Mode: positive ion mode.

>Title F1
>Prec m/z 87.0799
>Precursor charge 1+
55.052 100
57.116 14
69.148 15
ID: Composition C5H11O+; not identified further. This scan alone may not settle the call. Much of the strong signal is not assigned to this ion. tR 13.3 min.

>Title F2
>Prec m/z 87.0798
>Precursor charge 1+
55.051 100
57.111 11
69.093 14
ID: Tentative composition C5H11O+. This scan alone may not settle the call. Much of the strong signal is not assigned to this ion. tR 13.3 min.

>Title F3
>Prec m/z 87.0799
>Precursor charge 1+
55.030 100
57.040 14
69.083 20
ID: Tentative composition C5H11O+. This scan alone may not settle the call. Much of the strong signal is not assigned to this ion. tR 13.4 min.

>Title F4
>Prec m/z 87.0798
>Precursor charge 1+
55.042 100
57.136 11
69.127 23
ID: Tentative composition C5H11O+. This scan alone may not settle the call. Much of the strong signal is not assigned to this ion. tR 13.5 min.

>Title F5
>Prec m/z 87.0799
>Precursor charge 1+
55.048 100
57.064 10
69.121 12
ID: Tentative composition C5H11O+. This scan alone may not settle the call. Much of the strong signal is not assigned to this ion. tR 13.2 min.

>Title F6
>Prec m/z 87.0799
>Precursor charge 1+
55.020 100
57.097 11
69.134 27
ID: Tentative composition C5H11O+. This scan alone may not settle the call. Much of the strong signal is not assigned to this ion. tR 13.7 min.

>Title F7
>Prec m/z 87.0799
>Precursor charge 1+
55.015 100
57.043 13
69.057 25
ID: Tentative composition C5H11O+. This scan alone may not settle the call. Much of the strong signal is not assigned to this ion. tR 13.5 min.

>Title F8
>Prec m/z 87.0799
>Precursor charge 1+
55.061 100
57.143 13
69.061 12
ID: Composition C5H11O+; not identified further. This scan alone may not settle the call. Much of the strong signal is not assigned to this ion. tR 12.2 min.

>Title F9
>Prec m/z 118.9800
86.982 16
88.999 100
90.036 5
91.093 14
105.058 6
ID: Reads as inorganic or metal-containing ion. This scan alone may not settle the call. (p = 0.78). tR 13.4 min.

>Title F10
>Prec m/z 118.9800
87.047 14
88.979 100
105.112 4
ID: Reads as inorganic or metal-containing ion. This scan alone may not settle the call. (p = 0.78). tR 14.0 min.

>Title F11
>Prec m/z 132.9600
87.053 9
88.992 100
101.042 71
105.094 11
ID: Reads as inorganic or metal-containing ion. This scan alone may not settle the call. (p = 0.78). tR 13.9 min.

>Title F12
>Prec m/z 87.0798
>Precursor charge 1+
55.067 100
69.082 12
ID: Tentative composition C5H11O+. This scan alone may not settle the call. Much of the strong signal is not assigned to this ion. tR 12.2 min.

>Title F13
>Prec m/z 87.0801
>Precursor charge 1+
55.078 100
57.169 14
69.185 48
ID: Tentative composition C5H11O+. This scan alone may not settle the call. Much of the strong signal is not assigned to this ion. tR 14.0 min.

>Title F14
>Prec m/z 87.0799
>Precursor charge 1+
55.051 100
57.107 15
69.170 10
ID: Composition C5H11O+; not identified further. This scan alone may not settle the call. Much of the strong signal is not assigned to this ion. tR 13.2 min.

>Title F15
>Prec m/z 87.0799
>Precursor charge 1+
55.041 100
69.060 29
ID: Tentative composition C5H11O+. This scan alone may not settle the call. Much of the strong signal is not assigned to this ion. tR 13.6 min.

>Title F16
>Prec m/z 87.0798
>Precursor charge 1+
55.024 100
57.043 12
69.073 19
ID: Tentative composition C5H11O+. This scan alone may not settle the call. Much of the strong signal is not assigned to this ion. tR 13.4 min.

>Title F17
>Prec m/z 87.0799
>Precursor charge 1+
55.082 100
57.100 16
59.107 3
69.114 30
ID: Composition C5H11O+; not identified further. This scan alone may not settle the call. Much of the strong signal is not assigned to this ion. tR 13.7 min.

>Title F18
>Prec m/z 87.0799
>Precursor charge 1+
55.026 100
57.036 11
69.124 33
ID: Composition C5H11O+; not identified further. This scan alone may not settle the call. Much of the strong signal is not assigned to this ion. tR 13.8 min.

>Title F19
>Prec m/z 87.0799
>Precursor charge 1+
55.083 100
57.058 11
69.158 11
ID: Tentative composition C5H11O+. This scan alone may not settle the call. Much of the strong signal is not assigned to this ion. tR 12.4 min.

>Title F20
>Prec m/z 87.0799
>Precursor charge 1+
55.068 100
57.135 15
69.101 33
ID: Tentative composition C5H11O+. This scan alone may not settle the call. Much of the strong signal is not assigned to this ion. tR 13.7 min.

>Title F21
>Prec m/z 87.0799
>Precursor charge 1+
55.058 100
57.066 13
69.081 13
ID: Tentative composition C5H11O+. This scan alone may not settle the call. Much of the strong signal is not assigned to this ion. tR 13.4 min.

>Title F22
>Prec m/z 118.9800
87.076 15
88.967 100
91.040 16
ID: Reads as inorganic or metal-containing ion. This scan alone may not settle the call. (p = 0.78). tR 12.9 min.

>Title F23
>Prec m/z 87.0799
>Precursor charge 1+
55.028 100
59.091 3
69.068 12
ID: Composition C5H11O+; not identified further. This scan alone may not settle the call. Much of the strong signal is not assigned to this ion. tR 13.1 min.

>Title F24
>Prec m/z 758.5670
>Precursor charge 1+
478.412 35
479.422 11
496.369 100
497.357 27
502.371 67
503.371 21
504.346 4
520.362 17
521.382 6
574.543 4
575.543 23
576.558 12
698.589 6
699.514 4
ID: Composition C42H81NO8P+; not identified further. This scan alone may not settle the call. (p = 0.91). tR 13.3 min.
Peaks: 479.422 C27H60O4P+ | 497.357 C25H54O7P+ | 504.346 C26H51NO6P+ | 575.543 C38H71O3+

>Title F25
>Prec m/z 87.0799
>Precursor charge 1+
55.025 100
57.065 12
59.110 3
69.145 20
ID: Tentative composition C5H11O+. This scan alone may not settle the call. Much of the strong signal is not assigned to this ion. tR 13.3 min.

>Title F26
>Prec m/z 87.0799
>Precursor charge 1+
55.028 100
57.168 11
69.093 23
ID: Tentative composition C5H11O+. This scan alone may not settle the call. Much of the strong signal is not assigned to this ion. tR 13.4 min.

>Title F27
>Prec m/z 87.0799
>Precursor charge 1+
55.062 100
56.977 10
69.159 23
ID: Composition C5H11O+; not identified further. This scan alone may not settle the call. Much of the strong signal is not assigned to this ion. tR 13.6 min.

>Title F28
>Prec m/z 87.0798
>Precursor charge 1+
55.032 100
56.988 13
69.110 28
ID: Tentative composition C5H11O+. This scan alone may not settle the call. Much of the strong signal is not assigned to this ion. tR 13.5 min.

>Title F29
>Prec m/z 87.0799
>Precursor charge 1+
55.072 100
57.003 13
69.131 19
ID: Composition C5H11O+; not identified further. This scan alone may not settle the call. Much of the strong signal is not assigned to this ion. tR 13.5 min.

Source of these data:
Organism: Homo sapiens
Acquired on: LTQ Orbitrap Velos (Thermo Scientific)
Sample: material: maternal plasma
Study: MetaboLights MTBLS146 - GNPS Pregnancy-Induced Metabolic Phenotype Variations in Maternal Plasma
